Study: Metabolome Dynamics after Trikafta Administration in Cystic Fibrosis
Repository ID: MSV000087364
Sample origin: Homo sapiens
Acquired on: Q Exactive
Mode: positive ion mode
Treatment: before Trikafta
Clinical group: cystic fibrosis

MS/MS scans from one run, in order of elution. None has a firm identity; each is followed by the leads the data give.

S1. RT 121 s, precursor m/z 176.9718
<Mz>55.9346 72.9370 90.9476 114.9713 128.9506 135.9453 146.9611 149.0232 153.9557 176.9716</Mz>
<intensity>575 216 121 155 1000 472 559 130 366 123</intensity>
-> Reads as inorganic or metal-containing ion.

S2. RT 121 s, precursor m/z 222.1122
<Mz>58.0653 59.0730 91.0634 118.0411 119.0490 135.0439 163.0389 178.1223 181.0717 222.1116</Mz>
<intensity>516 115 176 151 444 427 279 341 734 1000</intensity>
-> Ion formula C12H16NO3+; adduct and structure open.
Peaks:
m/z 222.1116 C12H16NO3+ (precursor)
m/z 178.1223 C11H16NO+ (CO2 lost)
m/z 163.0389 C9H7O3+ (C3H9N lost)
m/z 135.0439 C8H7O2+ (C4H9NO lost)
m/z 119.0490 C8H7O+ (C4H9NO2 lost)
m/z 118.0411 C8H6O+•
m/z 58.0653 C3H8N+ (C9H8O3 lost)

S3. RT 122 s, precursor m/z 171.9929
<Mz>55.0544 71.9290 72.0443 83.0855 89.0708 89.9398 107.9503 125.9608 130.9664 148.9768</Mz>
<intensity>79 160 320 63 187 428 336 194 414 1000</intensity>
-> Reads as inorganic or metal-containing ion.

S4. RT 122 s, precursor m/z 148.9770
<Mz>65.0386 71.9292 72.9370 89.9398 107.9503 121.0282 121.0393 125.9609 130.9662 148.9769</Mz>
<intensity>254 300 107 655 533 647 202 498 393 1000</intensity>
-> Reads as inorganic or metal-containing ion.

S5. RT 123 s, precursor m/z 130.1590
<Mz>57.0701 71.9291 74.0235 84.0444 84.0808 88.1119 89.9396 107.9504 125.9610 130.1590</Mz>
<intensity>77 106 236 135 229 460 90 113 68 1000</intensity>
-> Tentative composition C8H20N+.

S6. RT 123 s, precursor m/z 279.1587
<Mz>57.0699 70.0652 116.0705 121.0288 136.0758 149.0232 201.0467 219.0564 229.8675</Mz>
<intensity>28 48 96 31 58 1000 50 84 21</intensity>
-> Likely Dibutyl phthalate, CCCCOC(=O)c1ccccc1C(=O)OCCCC or a close isomer (C16H22O4, [M+H]+). Likely class: Benzene and substituted derivatives.
Peaks:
m/z 149.0232 C8H5O3+ (C8H18O lost)
Possible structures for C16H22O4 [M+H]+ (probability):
Dibutyl phthalate, CCCCOC(=O)c1ccccc1C(=O)OCCCC: 76%
Diisobutyl phthalate, CC(C)COC(=O)c1ccccc1C(=O)OCC(C)C: 6%
not listed: 18%

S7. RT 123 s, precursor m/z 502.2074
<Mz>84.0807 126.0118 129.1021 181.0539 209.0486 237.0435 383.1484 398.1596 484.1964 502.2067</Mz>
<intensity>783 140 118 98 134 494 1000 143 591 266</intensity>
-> Likely formula C19H31N7O7S ([M+H]+, ion C19H32N7O7S+).
Peaks:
m/z 502.2067 C19H32N7O7S+ (precursor)
m/z 484.1964 C19H30N7O6S+ (H2O lost)
m/z 398.1596 C15H24N7O4S+ (C4H8O3 lost)
m/z 383.1484 C15H23N6O4S+ (C4H9NO3 lost)
m/z 129.1021 C6H13N2O+
m/z 126.0118 C4H4N3S+
m/z 84.0807 C5H10N+
Possible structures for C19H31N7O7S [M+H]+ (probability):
CC(N)C(NC(=O)C(=NOC(C)(C)C(=O)O)c1csc(N)n1)C(=O)NCCCCC(N)C(=O)O (in silico): 12%
CC(N)C(NC(=O)C(=NOC(C)(C)C(=O)O)c1csc(N)n1)C(=O)NC(CCCCN)C(=O)O (in silico): 4%
not listed: 84%

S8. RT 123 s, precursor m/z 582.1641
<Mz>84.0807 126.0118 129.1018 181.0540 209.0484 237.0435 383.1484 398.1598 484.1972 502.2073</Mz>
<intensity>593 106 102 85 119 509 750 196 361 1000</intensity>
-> [M+H]+ of C19H31N7O10S2; best candidate, uncertain: aztreonyl-lysine, CC(NS(=O)(=O)O)C(NC(=O)C(=NOC(C)(C)C(=O)O)c1csc(N)n1)C(=O)NCCCCC(N)C(=O)O.
Peaks:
m/z 502.2073 C19H32N7O7S+ (SO3 lost)
m/z 484.1972 C19H30N7O6S+ (H2O4S lost)
m/z 181.0540 C7H9N4S+
m/z 129.1018 C6H13N2O+
m/z 126.0118 C4H4N3S+
m/z 84.0807 C5H10N+
Possible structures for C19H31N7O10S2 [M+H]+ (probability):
aztreonyl-lysine, CC(NS(=O)(=O)O)C(NC(=O)C(=NOC(C)(C)C(=O)O)c1csc(N)n1)C(=O)NCCCCC(N)C(=O)O: 55%
not listed: 45%

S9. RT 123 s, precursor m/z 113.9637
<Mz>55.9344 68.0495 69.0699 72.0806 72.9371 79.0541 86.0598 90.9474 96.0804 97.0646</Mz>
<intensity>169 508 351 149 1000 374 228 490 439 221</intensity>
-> Likely iron adduct ion: FeC2H4NO+.

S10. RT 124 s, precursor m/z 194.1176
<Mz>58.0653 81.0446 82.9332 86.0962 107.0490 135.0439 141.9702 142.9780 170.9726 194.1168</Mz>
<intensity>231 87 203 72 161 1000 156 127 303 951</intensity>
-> Likely formula C11H15NO2 ([M+H]+, ion C11H16NO2+). This scan alone may not settle the call.
Peaks:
m/z 194.1168 C11H16NO2+ (precursor)
m/z 135.0439 C8H7O2+ (C3H9N lost)
m/z 107.0490 C7H7O+ (C4H9NO lost)
m/z 86.0962 C5H12N+ (C6H4O2 lost)
m/z 58.0653 C3H8N+ (C8H8O2 lost)

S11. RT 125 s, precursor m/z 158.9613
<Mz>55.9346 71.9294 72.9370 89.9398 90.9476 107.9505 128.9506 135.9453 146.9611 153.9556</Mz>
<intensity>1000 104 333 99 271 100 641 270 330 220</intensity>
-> Reads as inorganic or metal-containing ion.

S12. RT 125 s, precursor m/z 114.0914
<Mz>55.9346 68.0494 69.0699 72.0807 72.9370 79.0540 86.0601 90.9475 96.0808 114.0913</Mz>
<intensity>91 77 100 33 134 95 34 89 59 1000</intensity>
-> Likely formula C6H11NO ([M+H]+, ion C6H12NO+).
Peaks:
m/z 114.0913 C6H12NO+ (precursor)
m/z 96.0808 C6H10N+ (H2O lost)
m/z 86.0601 C4H8NO+ (C2H4 lost)
m/z 79.0540 C6H7+ (H2O + NH3 lost)
m/z 72.0807 C4H10N+ (C2H2O lost)
m/z 69.0699 C5H9+ (CH3NO lost)
m/z 68.0494 C4H6N+ (C2H6O lost)
Possible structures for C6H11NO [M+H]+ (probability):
Caprolactam, OC1=NCCCCC1: 43%
cyclopentanecarboxamide, NC(=O)C1CCCC1: 3%
2-hydroxyhexanenitrile, CCCCC(O)C#N: 3%
not listed: 51%

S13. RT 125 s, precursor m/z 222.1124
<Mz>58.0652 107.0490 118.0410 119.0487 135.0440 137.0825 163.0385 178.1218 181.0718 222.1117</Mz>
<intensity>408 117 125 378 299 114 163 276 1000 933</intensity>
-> Ion formula C12H16NO3+; adduct and structure open.
Peaks:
m/z 222.1117 C12H16NO3+ (precursor)
m/z 178.1218 C11H16NO+ (CO2 lost)
m/z 163.0385 C9H7O3+ (C3H9N lost)
m/z 137.0825 C8H11NO+•
m/z 135.0440 C8H7O2+ (C4H9NO lost)
m/z 119.0487 C8H7O+ (C4H9NO2 lost)
m/z 118.0410 C8H6O+•
m/z 107.0490 C7H7O+ (C5H9NO2 lost)
m/z 58.0652 C3H8N+ (C9H8O3 lost)

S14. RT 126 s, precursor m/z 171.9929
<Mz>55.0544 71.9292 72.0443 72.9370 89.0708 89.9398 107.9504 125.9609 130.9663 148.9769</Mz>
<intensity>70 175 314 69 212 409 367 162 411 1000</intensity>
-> Reads as inorganic or metal-containing ion.

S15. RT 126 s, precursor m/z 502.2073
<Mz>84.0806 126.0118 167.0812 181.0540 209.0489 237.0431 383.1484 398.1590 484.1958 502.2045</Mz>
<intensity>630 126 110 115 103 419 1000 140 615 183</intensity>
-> Likely formula C19H31N7O7S ([M+H]+, ion C19H32N7O7S+).
Peaks:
m/z 502.2045 C19H32N7O7S+ (precursor)
m/z 484.1958 C19H30N7O6S+ (H2O lost)
m/z 383.1484 C15H23N6O4S+ (C4H9NO3 lost)
m/z 181.0540 C7H9N4S+
m/z 167.0812 C8H11N2O2+
m/z 126.0118 C4H4N3S+
m/z 84.0806 C5H10N+
Possible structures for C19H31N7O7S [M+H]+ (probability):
CC(N)C(NC(=O)C(=NOC(C)(C)C(=O)O)c1csc(N)n1)C(=O)NCCCCC(N)C(=O)O (in silico): 12%
CC(N)C(NC(=O)C(=NOC(C)(C)C(=O)O)c1csc(N)n1)C(=O)NC(CCCCN)C(=O)O (in silico): 4%
not listed: 84%

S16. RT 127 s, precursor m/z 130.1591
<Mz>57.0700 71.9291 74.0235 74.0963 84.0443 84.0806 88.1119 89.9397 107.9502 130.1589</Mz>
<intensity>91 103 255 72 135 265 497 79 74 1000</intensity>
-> Tentative composition C8H20N+.

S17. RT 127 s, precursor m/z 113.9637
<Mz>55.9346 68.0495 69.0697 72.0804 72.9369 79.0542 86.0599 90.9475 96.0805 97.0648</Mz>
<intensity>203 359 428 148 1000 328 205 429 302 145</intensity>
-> Likely iron adduct ion: FeC2H4NO+.

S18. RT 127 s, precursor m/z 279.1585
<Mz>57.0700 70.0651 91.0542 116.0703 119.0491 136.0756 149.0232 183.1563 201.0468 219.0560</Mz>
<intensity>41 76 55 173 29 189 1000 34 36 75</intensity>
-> Likely Dibutyl phthalate, CCCCOC(=O)c1ccccc1C(=O)OCCCC or a close isomer (C16H22O4, [M+H]+). Likely class: Benzene and substituted derivatives.
Peaks:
m/z 149.0232 C8H5O3+ (C8H18O lost)
m/z 91.0542 C7H7+ (C9H16O4 lost)
m/z 57.0700 C4H9+
Possible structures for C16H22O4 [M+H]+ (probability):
Dibutyl phthalate, CCCCOC(=O)c1ccccc1C(=O)OCCCC: 75%
Diisobutyl phthalate, CC(C)COC(=O)c1ccccc1C(=O)OCC(C)C: 6%
not listed: 19%

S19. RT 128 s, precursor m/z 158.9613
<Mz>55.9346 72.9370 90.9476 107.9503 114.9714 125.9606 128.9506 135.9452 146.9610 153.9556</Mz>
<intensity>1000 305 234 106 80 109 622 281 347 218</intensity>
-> Reads as inorganic or metal-containing ion.

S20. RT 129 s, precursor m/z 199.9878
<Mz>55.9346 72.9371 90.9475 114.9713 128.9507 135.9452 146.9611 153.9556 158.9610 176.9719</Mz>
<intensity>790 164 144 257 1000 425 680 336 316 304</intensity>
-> Reads as inorganic or metal-containing ion.

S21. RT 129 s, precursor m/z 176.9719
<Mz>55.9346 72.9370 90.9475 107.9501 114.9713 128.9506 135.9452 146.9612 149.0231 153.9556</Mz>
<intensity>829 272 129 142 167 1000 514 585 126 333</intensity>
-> Reads as inorganic or metal-containing ion.

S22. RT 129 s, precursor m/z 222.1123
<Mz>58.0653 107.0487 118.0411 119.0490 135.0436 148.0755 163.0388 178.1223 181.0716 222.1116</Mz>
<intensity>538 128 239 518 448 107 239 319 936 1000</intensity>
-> Ion formula C12H16NO3+; adduct and structure open.
Peaks:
m/z 222.1116 C12H16NO3+ (precursor)
m/z 178.1223 C11H16NO+ (CO2 lost)
m/z 163.0388 C9H7O3+ (C3H9N lost)
m/z 148.0755 C9H10NO+ (C3H6O2 lost)
m/z 135.0436 C8H7O2+ (C4H9NO lost)
m/z 119.0490 C8H7O+ (C4H9NO2 lost)
m/z 118.0411 C8H6O+•
m/z 107.0487 C7H7O+ (C5H9NO2 lost)
m/z 58.0653 C3H8N+ (C9H8O3 lost)

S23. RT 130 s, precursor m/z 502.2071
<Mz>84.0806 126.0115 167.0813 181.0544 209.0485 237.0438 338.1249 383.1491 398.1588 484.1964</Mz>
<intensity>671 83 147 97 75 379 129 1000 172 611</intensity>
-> Likely formula C19H31N7O7S ([M+H]+, ion C19H32N7O7S+).
Peaks:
m/z 484.1964 C19H30N7O6S+ (H2O lost)
m/z 383.1491 C15H23N6O4S+ (C4H9NO3 lost)
m/z 181.0544 C7H9N4S+
m/z 167.0813 C8H11N2O2+
m/z 126.0115 C4H4N3S+
m/z 84.0806 C5H10N+
Possible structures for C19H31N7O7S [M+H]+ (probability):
CC(N)C(NC(=O)C(=NOC(C)(C)C(=O)O)c1csc(N)n1)C(=O)NCCCCC(N)C(=O)O (in silico): 12%
CC(N)C(NC(=O)C(=NOC(C)(C)C(=O)O)c1csc(N)n1)C(=O)NC(CCCCN)C(=O)O (in silico): 4%
not listed: 84%

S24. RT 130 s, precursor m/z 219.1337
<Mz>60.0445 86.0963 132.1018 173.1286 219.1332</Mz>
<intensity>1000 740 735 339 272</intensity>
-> Tentatively Serylleucine, CC(C)CC(NC(=O)C(N)CO)C(=O)O or a related isomer (C9H18N2O4, [M+H]+). Likely class: Carboxylic acids and derivatives.
Peaks:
m/z 219.1332 C9H19N2O4+ (precursor)
m/z 173.1286 C8H17N2O2+ (CH2O2 lost)
m/z 132.1018 C6H14NO2+ (C3H5NO2 lost)
m/z 86.0963 C5H12N+ (C4H7NO4 lost)
m/z 60.0445 C2H6NO+ (C7H13NO3 lost)
Possible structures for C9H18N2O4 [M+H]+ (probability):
Serylleucine, CC(C)CC(NC(=O)C(N)CO)C(=O)O: 65%
Ser-Ile, CCC(C)C(NC(=O)C(N)CO)C(=O)O: 5%
not listed: 30%

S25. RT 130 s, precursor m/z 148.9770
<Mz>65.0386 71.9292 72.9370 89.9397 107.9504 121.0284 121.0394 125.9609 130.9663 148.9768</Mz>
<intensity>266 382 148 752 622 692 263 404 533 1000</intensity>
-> Reads as inorganic or metal-containing ion.

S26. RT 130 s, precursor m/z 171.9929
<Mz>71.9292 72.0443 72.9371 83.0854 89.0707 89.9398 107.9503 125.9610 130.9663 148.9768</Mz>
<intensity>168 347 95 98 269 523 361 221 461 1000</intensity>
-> Reads as inorganic or metal-containing ion.

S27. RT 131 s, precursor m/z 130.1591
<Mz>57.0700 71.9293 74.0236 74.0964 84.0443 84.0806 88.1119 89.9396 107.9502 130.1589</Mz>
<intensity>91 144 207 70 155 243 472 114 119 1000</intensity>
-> Tentative composition C8H20N+.

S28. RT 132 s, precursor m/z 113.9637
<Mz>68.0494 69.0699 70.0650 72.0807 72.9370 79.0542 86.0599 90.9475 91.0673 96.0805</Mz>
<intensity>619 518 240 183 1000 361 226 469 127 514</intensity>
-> Likely iron adduct ion: FeC2H4NO+.

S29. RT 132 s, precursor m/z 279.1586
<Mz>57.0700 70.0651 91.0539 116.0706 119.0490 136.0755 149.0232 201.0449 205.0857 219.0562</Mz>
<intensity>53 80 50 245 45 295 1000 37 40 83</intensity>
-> Likely Dibutyl phthalate, CCCCOC(=O)c1ccccc1C(=O)OCCCC or a close isomer (C16H22O4, [M+H]+). Likely class: Benzene and substituted derivatives.
Peaks:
m/z 149.0232 C8H5O3+ (C8H18O lost)
m/z 119.0490 C8H7O+ (C8H16O3 lost)
m/z 91.0539 C7H7+ (C9H16O4 lost)
m/z 57.0700 C4H9+
Possible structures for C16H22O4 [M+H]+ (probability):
Dibutyl phthalate, CCCCOC(=O)c1ccccc1C(=O)OCCCC: 75%
Diisobutyl phthalate, CC(C)COC(=O)c1ccccc1C(=O)OCC(C)C: 6%
not listed: 19%

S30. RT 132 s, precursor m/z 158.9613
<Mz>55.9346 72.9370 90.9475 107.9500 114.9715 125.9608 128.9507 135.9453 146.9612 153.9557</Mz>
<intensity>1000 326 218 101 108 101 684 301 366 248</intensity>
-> Reads as inorganic or metal-containing ion.

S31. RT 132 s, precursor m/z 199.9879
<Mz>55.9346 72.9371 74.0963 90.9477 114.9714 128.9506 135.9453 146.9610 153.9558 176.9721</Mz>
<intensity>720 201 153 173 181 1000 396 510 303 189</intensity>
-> Reads as inorganic or metal-containing ion.

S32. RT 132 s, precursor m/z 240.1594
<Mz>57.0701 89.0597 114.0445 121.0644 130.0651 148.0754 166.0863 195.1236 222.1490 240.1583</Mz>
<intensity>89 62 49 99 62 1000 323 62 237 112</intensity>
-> Best structure, with high confidence: Salbutamol, CC(C)(C)NCC(O)c1ccc(O)c(CO)c1 (C13H21NO3, [M+H]+). Some main peaks are unassigned, so the spectrum may be mixed.

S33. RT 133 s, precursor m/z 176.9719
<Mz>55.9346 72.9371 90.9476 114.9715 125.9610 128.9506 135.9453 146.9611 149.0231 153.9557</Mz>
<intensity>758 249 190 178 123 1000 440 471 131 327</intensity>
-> Reads as inorganic or metal-containing ion.

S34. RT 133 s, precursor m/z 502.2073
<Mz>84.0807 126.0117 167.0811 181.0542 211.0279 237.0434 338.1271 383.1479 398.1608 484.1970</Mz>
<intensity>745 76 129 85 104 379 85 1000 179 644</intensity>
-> Likely formula C19H31N7O7S ([M+H]+, ion C19H32N7O7S+).
Peaks:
m/z 484.1970 C19H30N7O6S+ (H2O lost)
m/z 398.1608 C15H24N7O4S+ (C4H8O3 lost)
m/z 181.0542 C7H9N4S+
m/z 167.0811 C8H11N2O2+
m/z 126.0117 C4H4N3S+
m/z 84.0807 C5H10N+
Possible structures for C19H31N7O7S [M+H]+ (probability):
CC(N)C(NC(=O)C(=NOC(C)(C)C(=O)O)c1csc(N)n1)C(=O)NCCCCC(N)C(=O)O (in silico): 12%
CC(N)C(NC(=O)C(=NOC(C)(C)C(=O)O)c1csc(N)n1)C(=O)NC(CCCCN)C(=O)O (in silico): 4%
not listed: 84%
